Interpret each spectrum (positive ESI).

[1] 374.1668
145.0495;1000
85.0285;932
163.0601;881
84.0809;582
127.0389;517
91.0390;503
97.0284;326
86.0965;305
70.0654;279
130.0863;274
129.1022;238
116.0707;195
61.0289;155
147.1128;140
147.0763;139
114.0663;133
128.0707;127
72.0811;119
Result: Low-mass fragments fit 147.1128 C6H15N2O2+, 147.0763 C5H11N2O3+, 130.0863 C6H12NO2+, 128.0707 C6H10NO2+, 116.0707 C5H10NO2+, 97.0284 C5H5O2+, 91.0390 C3H7O3+, 86.0965 C5H12N+, 85.0285 C4H5O2+, 84.0809 C5H10N+, 72.0811 C4H10N+, 70.0654 C4H8N+, 61.0289 C2H5O2+. Possible markers: 86.0965 (leucine or isoleucine immonium), 84.0809 (lysine or pipecolate immonium), 70.0654 (proline immonium). Formula: undetermined. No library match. RT = 0.4 min

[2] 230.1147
230.1139;1000 = C9H16N3O4+ (precursor)
70.0654;157 = C4H8N+
184.1082;133 = C8H14N3O2+
114.0662;91 = C4H8N3O+
159.0765;89 = C6H11N2O3+
115.0865;84 = C5H11N2O+
211.1076;76
193.0971;60
90.0549;57 = C3H8NO2+
100.0756;54 = C5H10NO+
98.0600;43 = C5H8NO+
139.0863;37 = C7H11N2O+
141.0657;36 = C6H9N2O2+
86.0601;36 = C4H8NO+
175.0866;34
81.0336;34 = C5H5O+
194.0806;33
84.0809;30 = C5H10N+
Result: C9H16N3O4+; most likely C9H15N3O4 as [M+H]+. No structure assigned. RT = 0.4 min

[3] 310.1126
188.0739;1000
274.0921;789 = C11H16NO7+
170.0634;692
84.0809;657 = C5H10N+
136.0618;655
121.0284;652 = C7H5O2+
130.0863;539 = C6H12NO2+
122.0712;522
167.0340;490 = C8H7O4+
292.1020;483 = C11H18NO8+
197.0445;397 = C9H9O5+
292.1382;311
130.0499;293 = C5H8NO3+
97.0285;269 = C5H5O2+
60.0448;263 = C2H6NO+
84.0444;242 = C4H6NO+
213.0017;232
114.0662;229
Result: The ion is C11H20NO9+. RT = 0.3 min

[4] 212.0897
212.0889;1000 = C8H15NNaO4+ (precursor)
70.0655;783 = C4H8N+
87.0441;596 = C4H7O2+
194.0801;584
126.0549;550 = C6H8NO2+
108.0444;349 = C6H6NO+
195.1123;259
116.0706;208 = C5H10NO2+
125.0709;186
84.0809;150 = C5H10N+
152.0707;110 = C8H10NO2+
195.0744;102
168.0655;93
82.0653;88 = C5H8N+
110.0601;78 = C6H8NO+
166.0846;77 = C7H13NNaO2+
169.0973;72
166.0964;67
Result: C8H15NNaO4+; most likely C8H15NO4 as [M+Na]+. No structure assigned. This ion alone may not settle the call. RT = 0.4 min

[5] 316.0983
316.0992;1000 = C11H19NNaO8+ (precursor)
84.0809;823 = C5H10N+
86.0965;546 = C5H12N+
116.0706;480 = C5H10NO2+
280.0804;443
70.0655;395 = C4H8N+
238.0708;375 = C11H12NO5+
222.0763;342 = C11H12NO4+
128.0706;305 = C6H10NO2+
264.0863;284
130.0862;272 = C6H12NO2+
226.0690;260 = C8H13NNaO5+
255.0977;256
129.1021;253
72.0811;227 = C4H10N+
210.0753;224 = C10H12NO4+
212.0914;199 = C10H14NO4+
168.0650;196 = C8H10NO3+
Result: C11H19NNaO8+; most likely C11H19NO8 as [M+Na]+. No structure assigned. RT = 0.4 min.
Possible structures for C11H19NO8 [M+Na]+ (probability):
- N-Acetylmuramic Acid, CC(=O)NC1C(O)OC(CO)C(O)C1OC(C)C(=O)O 0.18
- CC(=O)N(C(=O)C(C)O)C1C(O)OC(CO)C(O)C1O (in silico) 0.03
- none of these 0.79

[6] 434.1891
434.1891;1000 = C17H32N5O4S2+ (precursor)
169.0971;374 = C8H13N2O2+
201.0691;238
72.0811;188 = C4H10N+
127.0865;140 = C6H11N2O+
323.1566;111 = C12H27N4O2S2+
70.0655;73 = C4H8N+
416.1779;58 = C17H30N5O3S2+
84.0809;53 = C5H10N+
257.1966;51 = C12H25N4O2+
306.1292;50 = C12H24N3O2S2+
272.1424;46 = C12H22N3O2S+
392.1777;44 = C15H30N5O3S2+
235.0564;43
240.1702;40 = C12H22N3O2+
112.0392;40 = C5H6NO2+
112.1120;40 = C7H14N+
183.1124;37 = C9H15N2O2+
Result: C17H32N5O4S2+; most likely C17H31N5O4S2 as [M+H]+. No structure assigned. Likely class: Carboxylic acids and derivatives. RT = 0.4 min

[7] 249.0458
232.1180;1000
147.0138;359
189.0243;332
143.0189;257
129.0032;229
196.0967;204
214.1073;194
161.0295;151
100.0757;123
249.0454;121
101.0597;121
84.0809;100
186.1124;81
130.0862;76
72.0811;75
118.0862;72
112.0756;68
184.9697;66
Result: Neutral losses: C2H4O2 to 189.0243. Formula: undetermined. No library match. RT = 0.3 min

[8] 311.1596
118.0862;1000 = C5H12NO2+
194.0811;597 = C10H12NO3+
311.1598;538 = C15H23N2O5+ (precursor)
101.0597;299 = C5H9O2+
84.0809;212 = C5H10N+
70.0654;211 = C4H8N+
148.0756;132 = C9H10NO+
150.0549;126 = C8H8NO2+
199.1076;104 = C9H15N2O3+
213.1236;97 = C10H17N2O3+
100.0757;94 = C5H10NO+
116.0706;82 = C5H10NO2+
114.0663;82
136.0756;74 = C8H10NO+
87.0441;74 = C4H7O2+
195.0861;66
86.0965;65 = C5H12N+
130.0861;62 = C6H12NO2+
Result: Ion formula probably C15H23N2O5+. This ion alone may not settle the call. RT = 0.4 min

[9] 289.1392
254.1021;1000 = C12H16NO5+
236.0918;627 = C12H14NO4+
198.0759;600 = C9H12NO4+
272.1114;586 = C12H18NO6+
289.1403;478 = C12H21N2O6+ (precursor)
208.0968;426 = C11H14NO3+
84.0809;395 = C5H10N+
70.0654;332 = C4H8N+
116.0706;325 = C5H10NO2+
194.0809;276 = C10H12NO3+
154.0863;264 = C8H12NO2+
86.0965;260 = C5H12N+
210.1125;224 = C11H16NO3+
72.0810;208 = C4H10N+
271.1297;192 = C12H19N2O5+
192.1015;186 = C11H14NO2+
129.1022;160 = C6H13N2O+
255.1053;157
Result: C12H21N2O6+; most likely C12H20N2O6 as [M+H]+. No structure assigned. RT = 0.4 min

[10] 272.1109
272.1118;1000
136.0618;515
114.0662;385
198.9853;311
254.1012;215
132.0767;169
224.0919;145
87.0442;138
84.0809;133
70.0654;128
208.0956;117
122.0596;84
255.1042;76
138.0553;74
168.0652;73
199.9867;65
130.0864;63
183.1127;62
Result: Ion formula probably C10H19NNaO6+. This ion alone may not settle the call. RT = 0.3 min

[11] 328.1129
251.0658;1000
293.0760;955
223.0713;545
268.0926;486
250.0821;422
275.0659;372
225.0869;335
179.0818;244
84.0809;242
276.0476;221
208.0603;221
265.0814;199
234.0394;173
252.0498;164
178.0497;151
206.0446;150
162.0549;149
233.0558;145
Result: Likely metal adduct ion. RT = 0.4 min

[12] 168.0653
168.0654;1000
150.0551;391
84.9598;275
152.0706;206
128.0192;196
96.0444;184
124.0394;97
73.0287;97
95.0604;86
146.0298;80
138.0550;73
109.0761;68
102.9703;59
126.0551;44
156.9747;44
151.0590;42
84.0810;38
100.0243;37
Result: The ion is C8H10NO3+. RT = 0.3 min

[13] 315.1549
315.1552;1000 = C14H23N2O6+ (precursor)
187.1192;844
70.0654;830 = C4H8N+
84.0809;816 = C5H10N+
116.0707;467 = C5H10NO2+
89.0711;340 = C3H9N2O+
97.0285;312 = C5H5O2+
200.1038;283
156.0769;265
158.0926;250
183.0762;234 = C8H11N2O3+
112.0870;230
128.0706;223 = C6H10NO2+
130.0863;216 = C6H12NO2+
280.0814;204
226.0686;202
87.0442;185 = C4H7O2+
114.0663;184
Result: Ion formula probably C14H23N2O6+. This ion alone may not settle the call. RT = 0.4 min

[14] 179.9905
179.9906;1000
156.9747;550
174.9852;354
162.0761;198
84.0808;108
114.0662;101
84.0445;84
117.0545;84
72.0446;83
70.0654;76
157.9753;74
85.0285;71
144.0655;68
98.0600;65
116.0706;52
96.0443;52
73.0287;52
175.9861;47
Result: Formula: undetermined. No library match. RT = 0.3 min

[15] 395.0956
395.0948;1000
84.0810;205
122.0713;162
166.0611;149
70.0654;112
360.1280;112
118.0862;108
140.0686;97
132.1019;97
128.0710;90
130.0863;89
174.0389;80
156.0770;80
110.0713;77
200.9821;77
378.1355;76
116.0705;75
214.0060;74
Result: Low-mass fragments fit 132.1019 C6H14NO2+, 130.0863 C6H12NO2+, 128.0710 C6H10NO2+, 118.0862 C5H12NO2+, 116.0705 C5H10NO2+, 110.0713 C5H8N3+, 84.0810 C5H10N+, 70.0654 C4H8N+. Possible markers: 110.0713 (histidine immonium), 84.0810 (lysine or pipecolate immonium), 70.0654 (proline immonium). Tentative formulas, best first: C12H20N4O9P+ (90% of fragment height). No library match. RT = 0.3 min

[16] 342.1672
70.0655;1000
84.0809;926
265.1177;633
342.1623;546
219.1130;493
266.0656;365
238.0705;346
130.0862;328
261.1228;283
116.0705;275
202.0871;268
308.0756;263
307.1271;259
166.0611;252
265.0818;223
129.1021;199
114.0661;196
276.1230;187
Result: Likely metal adduct ion. RT = 0.4 min

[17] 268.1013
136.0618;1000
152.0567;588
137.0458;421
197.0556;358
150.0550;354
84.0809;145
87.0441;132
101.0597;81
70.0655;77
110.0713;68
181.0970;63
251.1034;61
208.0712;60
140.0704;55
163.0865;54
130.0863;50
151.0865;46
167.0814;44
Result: Low-mass fragments fit 130.0863 C6H12NO2+, 110.0713 C5H8N3+, 101.0597 C5H9O2+, 87.0441 C4H7O2+, 84.0809 C5H10N+, 70.0655 C4H8N+. Formula: undetermined. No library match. RT = 0.4 min

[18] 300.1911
300.1909;1000 = C14H26N3O4+ (precursor)
255.1701;498 = C13H23N2O3+
114.0662;459 = C4H8N3O+
84.0809;166 = C5H10N+
222.0762;101
70.0654;97 = C4H8N+
256.1737;77
116.0706;75
264.0859;74
237.1595;74 = C13H21N2O2+
157.0970;61 = C7H13N2O2+
283.1345;58
194.0804;53
166.0613;48
171.1130;47 = C8H15N2O2+
87.0441;40 = C4H7O2+
130.0863;39 = C6H12NO2+
152.0704;36 = C8H10NO2+
Result: Ion formula probably C14H26N3O4+. A better scan would help confirm this. RT = 0.4 min

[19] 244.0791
244.0790;1000 = C8H15NNaO6+ (precursor)
226.0686;138 = C8H13NNaO5+
84.0809;78 = C5H10N+
112.0505;74
116.0706;66 = C5H10NO2+
153.1023;64
70.0655;57 = C4H8N+
227.1023;51
203.0526;43 = C6H12NaO6+
84.0445;29 = C4H6NO+
72.0811;23 = C4H10N+
114.0661;22
226.1196;19
186.0994;19
100.0756;18 = C5H10NO+
143.0312;16 = C4H8NaO4+
209.0918;15
124.0369;15 = C4H7NNaO2+
Result: C8H15NNaO6+; most likely C8H15NO6 as [M+Na]+. No structure assigned. Likely class: Organooxygen compounds. RT = 0.3 min.
Possible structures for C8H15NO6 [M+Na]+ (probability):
- N-acetylglucosamine, CC(=O)NC1C(O)OC(CO)C(O)C1O 0.25
- CN(C=O)C1C(O)OC(CO)C(O)C1O 0.14
- N-Acetyl-D-Mannosamine, CC(=O)NC(C=O)C(O)C(O)C(O)CO 0.09
- none of these 0.52

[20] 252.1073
136.0618;1000 = C5H6N5+
137.0459;119 = C5H5N4O+
161.0709;81 = C9H9N2O+
207.0762;81
117.0546;75 = C5H9O3+
152.0706;69 = C8H10NO2+
137.0663;50
172.0393;49
101.0598;43 = C5H9O2+
84.0808;42 = C5H10N+
118.0651;35
162.0776;34
87.0441;34
99.0440;33
104.1070;29
55.0547;28
Result: Tentatively Deoxyadenosine, Nc1ncnc2c1ncn2C1CC(O)C(CO)O1 (C10H13N5O3, [M+H]+). Likely class: Purine nucleosides. RT = 0.4 min.
Possible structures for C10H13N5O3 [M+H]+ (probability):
- Deoxyadenosine, Nc1ncnc2c1ncn2C1CC(O)C(CO)O1 0.68
- none of these 0.32

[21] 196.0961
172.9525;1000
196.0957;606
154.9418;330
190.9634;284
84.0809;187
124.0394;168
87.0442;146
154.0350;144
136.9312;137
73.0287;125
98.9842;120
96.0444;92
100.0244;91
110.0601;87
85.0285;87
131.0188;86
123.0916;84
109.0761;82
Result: Ion formula probably C10H14NO3+. A better scan would help confirm this. RT = 0.3 min

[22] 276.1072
138.0549;1000 = C7H8NO2+
126.0549;269 = C6H8NO2+
144.0655;213 = C6H10NO3+
168.0655;169 = C8H10NO3+
186.0760;108 = C8H12NO4+
84.0445;105 = C4H6NO+
98.0600;83 = C5H8NO+
139.0585;75
84.0809;60 = C5H10N+
96.0443;60 = C5H6NO+
70.0654;46 = C4H8N+
176.0819;39
276.1065;38 = C11H18NO7+ (precursor)
86.0965;38
258.1337;35
97.0285;33
109.0285;32
127.0390;27
Result: [M+H-H2O]+ of C11H19NO8, probably N-Acetylmuramic Acid, CC(=O)NC1C(O)OC(CO)C(O)C1OC(C)C(=O)O. Likely class: Organooxygen compounds. RT = 0.4 min.
Possible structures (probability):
- N-Acetylmuramic Acid, CC(=O)NC1C(O)OC(CO)C(O)C1OC(C)C(=O)O as [M+H-H2O]+ 0.75
- CC(O)=NC1C2OCC(O2)C(O)C1OC(C)C(=O)O as [M+H]+ 0.13
- none of these 0.12

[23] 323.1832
60.0561;1000
127.0865;435 = C6H11N2O+
264.1341;227 = C13H18N3O3+
84.0809;104 = C5H10N+
305.1127;87
58.0656;73 = C3H8N+
238.1547;51 = C12H20N3O2+
219.0763;47 = C11H11N2O3+
279.1705;46
70.0654;44 = C4H8N+
265.1374;37
86.0965;35
130.0861;34
182.0808;29
176.0701;29
128.0898;26
150.0549;25
179.1177;23
Result: Ion formula probably C14H23N6O3+. RT = 0.4 min

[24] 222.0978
138.0549;1000 = C7H8NO2+
123.0552;871
126.0549;854 = C6H8NO2+
101.0597;684 = C5H9O2+
144.0655;607 = C6H10NO3+
186.0760;453 = C8H12NO4+
204.0869;363 = C8H14NO5+
84.0445;329 = C4H6NO+
55.0548;315 = C4H7+
168.0656;262 = C8H10NO3+
60.0449;197 = C2H6NO+
204.1232;172
83.0493;168 = C5H7O+
98.0600;163 = C5H8NO+
84.0809;151 = C5H10N+
96.0444;133 = C5H6NO+
74.0603;132 = C3H8NO+
140.0818;126
Result: Tentatively N-acetylglucosamine, CC(=O)NC1C(O)OC(CO)C(O)C1O or a related isomer (C8H15NO6, [M+H]+). Likely class: Organooxygen compounds. RT = 0.3 min.
Possible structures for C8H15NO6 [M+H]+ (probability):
- N-Acetyl-D-Mannosamine, CC(=O)NC(C=O)C(O)C(O)C(O)CO 0.11
- N-acetylglucosamine, CC(=O)NC1C(O)OC(CO)C(O)C1O 0.10
- CN(C=O)C1C(O)OC(CO)C(O)C1O 0.07
- none of these 0.72

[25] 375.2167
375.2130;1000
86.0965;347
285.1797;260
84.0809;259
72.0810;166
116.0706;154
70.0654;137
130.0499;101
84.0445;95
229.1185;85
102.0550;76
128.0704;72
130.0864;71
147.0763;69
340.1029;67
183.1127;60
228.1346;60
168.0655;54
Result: Low-mass fragments fit 147.0763 C5H11N2O3+, 130.0864 C6H12NO2+, 130.0499 C5H8NO3+, 116.0706 C5H10NO2+, 102.0550 C4H8NO2+, 86.0965 C5H12N+, 84.0809 C5H10N+, 84.0445 C4H6NO+, 72.0810 C4H10N+, 70.0654 C4H8N+. Possible markers: 86.0965 (leucine or isoleucine immonium), 84.0809 (lysine or pipecolate immonium), 84.0445 (glutamate or glutamine fragment). Formula: undetermined. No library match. RT = 0.4 min

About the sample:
Sample origin: Mus musculus
Acquired on: Q Exactive
Study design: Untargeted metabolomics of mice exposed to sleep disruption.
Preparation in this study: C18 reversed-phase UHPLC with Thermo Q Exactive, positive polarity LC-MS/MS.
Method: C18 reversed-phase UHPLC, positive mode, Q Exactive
Treatment: sleep disruption (group not specified)
Strain: C57BL/6N
Project: ONR MouseStudy
Accession: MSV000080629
